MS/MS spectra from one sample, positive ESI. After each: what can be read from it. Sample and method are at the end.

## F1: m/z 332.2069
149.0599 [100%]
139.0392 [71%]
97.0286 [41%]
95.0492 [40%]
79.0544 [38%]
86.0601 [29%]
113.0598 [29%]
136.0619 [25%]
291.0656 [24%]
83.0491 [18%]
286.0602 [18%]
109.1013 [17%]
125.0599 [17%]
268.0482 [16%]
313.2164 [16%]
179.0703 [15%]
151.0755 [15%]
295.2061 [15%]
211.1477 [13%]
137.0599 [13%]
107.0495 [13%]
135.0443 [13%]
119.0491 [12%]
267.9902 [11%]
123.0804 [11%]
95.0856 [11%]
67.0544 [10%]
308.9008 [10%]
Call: Best ion formula, uncertain: C16H30NO6+. (p = 0.77). Retention time: 1.2 min.
Fragment ions: m/z 67.0544 C5H7+; m/z 79.0544 C6H7+; m/z 83.0491 C5H7O+; m/z 95.0492 C6H7O+; m/z 95.0856 C7H11+; m/z 97.0286 C5H5O2+; m/z 107.0495 C7H7O+; m/z 109.1013 C8H13+; m/z 113.0598 C6H9O2+; m/z 119.0491 C8H7O+; m/z 123.0804 C8H11O+; m/z 125.0599 C7H9O2+; m/z 135.0443 C8H7O2+; m/z 137.0599 C8H9O2+; m/z 139.0392 C7H7O3+; m/z 149.0599 C9H9O2+; m/z 151.0755 C9H11O2+; m/z 179.0703 C10H11O3+

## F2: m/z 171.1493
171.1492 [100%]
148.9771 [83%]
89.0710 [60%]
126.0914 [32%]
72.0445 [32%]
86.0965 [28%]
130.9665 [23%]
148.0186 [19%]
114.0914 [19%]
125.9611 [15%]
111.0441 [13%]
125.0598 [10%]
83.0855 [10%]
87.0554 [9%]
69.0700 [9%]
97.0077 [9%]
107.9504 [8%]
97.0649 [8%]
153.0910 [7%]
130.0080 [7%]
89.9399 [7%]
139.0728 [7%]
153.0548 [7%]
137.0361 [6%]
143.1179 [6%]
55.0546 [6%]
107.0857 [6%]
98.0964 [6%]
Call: Best ion formula, uncertain: C9H19N2O+. (p = 0.88). Retention time: 1.1 min.
Fragment ions: m/z 55.0546 C4H7+; m/z 69.0700 C5H9+; m/z 72.0445 C3H6NO+ (C6H13N lost); m/z 83.0855 C6H11+ (C3H8N2O lost); m/z 86.0965 C5H12N+ (C4H7NO lost); m/z 87.0554 C3H7N2O+ (C6H12 lost); m/z 89.0710 C3H9N2O+ (C6H10 lost); m/z 97.0649 C6H9O+ (C3H10N2 lost); m/z 98.0964 C6H12N+ (C3H7NO lost); m/z 107.0857 C8H11+ (CH8N2O lost); m/z 114.0914 C6H12NO+ (C3H7N lost); m/z 126.0914 C7H12NO+ (C2H7N lost); m/z 143.1179 C7H15N2O+ (C2H4 lost); m/z 171.1492 C9H19N2O+ precursor

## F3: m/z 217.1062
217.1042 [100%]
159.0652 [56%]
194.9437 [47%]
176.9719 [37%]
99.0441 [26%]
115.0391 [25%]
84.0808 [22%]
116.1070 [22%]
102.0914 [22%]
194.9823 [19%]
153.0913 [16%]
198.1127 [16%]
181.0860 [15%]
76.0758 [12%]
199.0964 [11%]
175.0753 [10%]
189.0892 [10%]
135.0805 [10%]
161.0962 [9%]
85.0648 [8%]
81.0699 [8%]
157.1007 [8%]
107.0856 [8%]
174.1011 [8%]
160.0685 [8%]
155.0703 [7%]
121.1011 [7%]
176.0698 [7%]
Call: Losses from the precursor: H2O to 199.0964, 2 H2O to 181.0860, CH2O2 + H2O to 153.0913, C5H8O4 to 85.0648. Fragments with one fitting formula: 159.0652 C7H11O4+, 155.0703 C8H11O3+, 153.0913 C9H13O2+, 115.0391 C5H7O3+, 107.0856 C8H11+, 99.0441 C5H7O2+, 85.0648 C5H9O+, 84.0808 C5H10N+, 81.0699 C6H9+, 76.0758 C3H10NO+. Retention time: 1.1 min.

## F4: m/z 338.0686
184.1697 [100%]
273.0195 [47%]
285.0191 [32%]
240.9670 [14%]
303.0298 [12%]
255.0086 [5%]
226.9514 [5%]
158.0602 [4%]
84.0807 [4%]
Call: C12H18Cl2N3O4+; most likely C12H14Cl2N2O4 as [M+NH4]+. No structure assigned. Retention time: 1.1 min.

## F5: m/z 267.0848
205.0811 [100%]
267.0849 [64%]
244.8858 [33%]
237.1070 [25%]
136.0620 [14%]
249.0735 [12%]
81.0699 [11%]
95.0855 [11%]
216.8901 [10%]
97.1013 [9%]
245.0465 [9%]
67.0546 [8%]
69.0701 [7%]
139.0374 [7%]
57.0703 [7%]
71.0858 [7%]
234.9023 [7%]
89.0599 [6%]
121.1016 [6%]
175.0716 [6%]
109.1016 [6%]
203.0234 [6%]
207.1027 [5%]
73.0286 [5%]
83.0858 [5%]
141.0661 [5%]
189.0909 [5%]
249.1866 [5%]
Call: Best ion formula, uncertain: C11H16NaO6+. A better scan would help confirm this. Some main peaks are unassigned, so the spectrum may be mixed. Retention time: 1.1 min.

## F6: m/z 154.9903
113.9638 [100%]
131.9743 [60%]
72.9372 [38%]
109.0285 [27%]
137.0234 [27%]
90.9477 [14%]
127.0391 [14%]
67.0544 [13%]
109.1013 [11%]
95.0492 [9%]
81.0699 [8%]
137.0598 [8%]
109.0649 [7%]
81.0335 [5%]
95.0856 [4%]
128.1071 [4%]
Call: Reads as iron adduct ion (FeC4H7N2O+). (p = 0.93). Retention time: 1.0 min.

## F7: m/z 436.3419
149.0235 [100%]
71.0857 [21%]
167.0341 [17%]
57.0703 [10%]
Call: C26H46NO4+; most likely C26H42O4 as [M+NH4]+. No structure assigned. (p = 0.92). Retention time: 1.2 min.
Fragment ions: m/z 57.0703 C4H9+; m/z 71.0857 C5H11+; m/z 149.0235 C8H5O3+; m/z 167.0341 C8H7O4+
Ranked candidates for C26H42O4 [M+NH4]+: Dinonyl phthalate, CCCCCCCCCOC(=O)c1ccccc1C(=O)OCCCCCCCCC: 0.11; Octyl decyl phthalate, CCCCCCCCCCOC(=O)c1ccccc1C(=O)OCCCCCCCC: 0.05; 1-O-heptyl 2-O-undecyl benzene-1,2-dicarboxylate, CCCCCCCCCCCOC(=O)c1ccccc1C(=O)OCCCCCCC: 0.04; bis(2-ethylheptyl) benzene-1,2-dicarboxylate, CCCCCC(CC)COC(=O)c1ccccc1C(=O)OCC(CC)CCCCC: 0.03; other: 0.77

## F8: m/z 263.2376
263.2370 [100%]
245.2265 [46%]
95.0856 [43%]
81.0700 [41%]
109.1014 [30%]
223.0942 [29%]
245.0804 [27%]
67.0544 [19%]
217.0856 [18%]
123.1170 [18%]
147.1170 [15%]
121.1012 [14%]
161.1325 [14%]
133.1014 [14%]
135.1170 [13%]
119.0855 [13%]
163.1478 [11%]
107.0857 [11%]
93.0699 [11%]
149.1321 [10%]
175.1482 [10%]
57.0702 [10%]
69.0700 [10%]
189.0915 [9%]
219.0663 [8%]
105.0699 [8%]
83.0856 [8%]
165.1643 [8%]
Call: Losses from the precursor: H2O to 245.2265. Fragments with one fitting formula: 165.1643 C12H21+, 163.1478 C12H19+, 161.1325 C12H17+, 149.1321 C11H17+, 147.1170 C11H15+, 135.1170 C10H15+, 133.1014 C10H13+, 123.1170 C9H15+, 121.1012 C9H13+, 119.0855 C9H11+, 109.1014 C8H13+, 107.0857 C8H11+, 105.0699 C8H9+, 95.0856 C7H11+, 93.0699 C7H9+, 83.0856 C6H11+, 81.0700 C6H9+, 69.0700 C5H9+, 67.0544 C5H7+, 57.0702 C4H9+. Retention time: 1.2 min.

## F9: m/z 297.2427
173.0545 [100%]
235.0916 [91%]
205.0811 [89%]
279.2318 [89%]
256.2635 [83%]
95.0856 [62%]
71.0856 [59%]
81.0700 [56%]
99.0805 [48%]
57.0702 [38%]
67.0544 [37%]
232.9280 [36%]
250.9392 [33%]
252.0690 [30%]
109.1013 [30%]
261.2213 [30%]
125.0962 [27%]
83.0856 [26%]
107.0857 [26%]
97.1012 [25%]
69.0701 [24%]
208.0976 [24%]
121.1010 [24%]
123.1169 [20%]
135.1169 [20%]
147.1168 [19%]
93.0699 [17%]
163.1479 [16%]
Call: Composition C18H33O3+; not identified further. (p = 1.00). Retention time: 1.0 min.
Fragment ions: m/z 57.0702 C4H9+; m/z 67.0544 C5H7+; m/z 69.0701 C5H9+; m/z 71.0856 C5H11+; m/z 81.0700 C6H9+; m/z 83.0856 C6H11+; m/z 93.0699 C7H9+; m/z 95.0856 C7H11+; m/z 97.1012 C7H13+; m/z 99.0805 C6H11O+; m/z 107.0857 C8H11+; m/z 109.1013 C8H13+; m/z 121.1010 C9H13+; m/z 123.1169 C9H15+; m/z 125.0962 C8H13O+; m/z 135.1169 C10H15+; m/z 147.1168 C11H15+; m/z 163.1479 C12H19+; m/z 261.2213 C18H29O+ (2 H2O lost); m/z 279.2318 C18H31O2+ (H2O lost)

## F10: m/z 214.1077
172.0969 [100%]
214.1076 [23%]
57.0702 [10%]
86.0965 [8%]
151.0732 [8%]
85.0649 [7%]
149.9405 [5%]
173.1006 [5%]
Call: C10H16NO4+; most likely C10H15NO4 as [M+H]+. No structure assigned. (p = 0.78). Retention time: 1.0 min.
Fragment ions: m/z 57.0702 C4H9+; m/z 85.0649 C5H9O+; m/z 86.0965 C5H12N+; m/z 172.0969 C8H14NO3+ (C2H2O lost); m/z 214.1076 C10H16NO4+ precursor

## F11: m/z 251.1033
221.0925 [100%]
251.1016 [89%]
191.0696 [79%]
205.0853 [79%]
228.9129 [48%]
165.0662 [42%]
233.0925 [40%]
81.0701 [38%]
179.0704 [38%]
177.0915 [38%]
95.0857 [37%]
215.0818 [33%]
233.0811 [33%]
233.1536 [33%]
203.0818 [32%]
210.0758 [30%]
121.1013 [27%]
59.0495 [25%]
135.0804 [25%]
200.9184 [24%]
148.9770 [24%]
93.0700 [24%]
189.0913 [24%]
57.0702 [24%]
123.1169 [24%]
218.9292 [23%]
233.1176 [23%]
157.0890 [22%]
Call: Best ion formula, uncertain: C12H15N2O4+. A better scan would help confirm this. (p = 0.86). Retention time: 1.0 min.
Fragment ions: m/z 57.0702 C4H9+; m/z 59.0495 C3H7O+; m/z 81.0701 C6H9+; m/z 93.0700 C7H9+; m/z 95.0857 C7H11+; m/z 121.1013 C9H13+; m/z 123.1169 C9H15+; m/z 135.0804 C9H11O+; m/z 157.0890 C11H11N+•; m/z 165.0662 C8H9N2O2+ (C4H6O2 lost); m/z 177.0915 C11H13O2+ (CH2N2O2 lost); m/z 179.0704 C10H11O3+ (C2H4N2O lost); m/z 191.0696 C11H11O3+ (CH4N2O lost); m/z 203.0818 C11H11N2O2+ (CH4O2 lost); m/z 210.0758 C10H12NO4+ (C2H3N lost); m/z 215.0818 C12H11N2O2+ (2 H2O lost); m/z 221.0925 C11H13N2O3+ (CH2O lost); m/z 233.0925 C12H13N2O3+ (H2O lost); m/z 251.1016 C12H15N2O4+ precursor

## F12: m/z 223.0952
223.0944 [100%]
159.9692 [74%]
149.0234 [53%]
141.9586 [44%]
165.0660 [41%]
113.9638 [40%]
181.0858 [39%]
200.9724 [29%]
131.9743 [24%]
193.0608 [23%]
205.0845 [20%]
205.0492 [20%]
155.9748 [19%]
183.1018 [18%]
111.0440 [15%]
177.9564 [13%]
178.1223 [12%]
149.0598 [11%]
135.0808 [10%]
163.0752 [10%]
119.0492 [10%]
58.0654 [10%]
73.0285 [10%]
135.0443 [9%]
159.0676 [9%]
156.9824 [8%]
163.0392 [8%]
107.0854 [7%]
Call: Losses from the precursor: H2O to 205.0845, C2H2O to 181.0858, C2H4O2 to 163.0752. Fragments with one fitting formula: 135.0808 C9H11O+, 111.0440 C6H7O2+, 107.0854 C8H11+, 73.0285 C3H5O2+, 58.0654 C3H8N+. Retention time: 1.1 min.

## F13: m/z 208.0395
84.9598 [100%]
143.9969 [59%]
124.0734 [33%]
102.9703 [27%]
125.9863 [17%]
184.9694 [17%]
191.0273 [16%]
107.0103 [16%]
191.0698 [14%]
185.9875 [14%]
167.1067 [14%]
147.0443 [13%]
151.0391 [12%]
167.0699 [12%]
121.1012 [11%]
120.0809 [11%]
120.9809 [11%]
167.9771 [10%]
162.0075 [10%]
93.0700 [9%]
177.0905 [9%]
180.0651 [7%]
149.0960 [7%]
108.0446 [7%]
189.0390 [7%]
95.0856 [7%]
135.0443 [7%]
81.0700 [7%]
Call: No confident match or formula. Retention time: 1.1 min.

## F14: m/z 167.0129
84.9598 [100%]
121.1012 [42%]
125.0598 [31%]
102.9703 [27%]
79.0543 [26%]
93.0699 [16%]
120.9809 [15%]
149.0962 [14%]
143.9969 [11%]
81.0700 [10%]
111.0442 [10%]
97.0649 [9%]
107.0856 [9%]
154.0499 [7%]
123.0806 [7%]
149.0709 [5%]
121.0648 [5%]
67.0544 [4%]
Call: Reads as calcium adduct ion (CaC5H7N2O2+). A better scan would help confirm this. (p = 0.87). Retention time: 1.1 min.

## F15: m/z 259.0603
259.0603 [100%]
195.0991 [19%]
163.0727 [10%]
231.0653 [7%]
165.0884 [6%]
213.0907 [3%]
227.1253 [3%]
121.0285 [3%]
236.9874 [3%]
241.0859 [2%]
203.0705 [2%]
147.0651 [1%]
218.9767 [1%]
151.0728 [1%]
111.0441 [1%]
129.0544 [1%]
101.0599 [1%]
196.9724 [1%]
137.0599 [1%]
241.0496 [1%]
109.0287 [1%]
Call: Composition C14H11O5+; not identified further. A better scan would help confirm this. Retention time: 1.2 min.

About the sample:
Acquired on: Q Exactive
Preparation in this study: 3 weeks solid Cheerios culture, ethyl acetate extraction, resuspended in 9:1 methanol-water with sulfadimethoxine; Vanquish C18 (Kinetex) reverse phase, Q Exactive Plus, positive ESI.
Run type: medium control
Time: 3 weeks
Material: fungal culture extract
Extract: ethyl acetate
Method: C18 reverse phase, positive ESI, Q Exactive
Study: Chemical and Genetic Fungal Diversity
MassIVE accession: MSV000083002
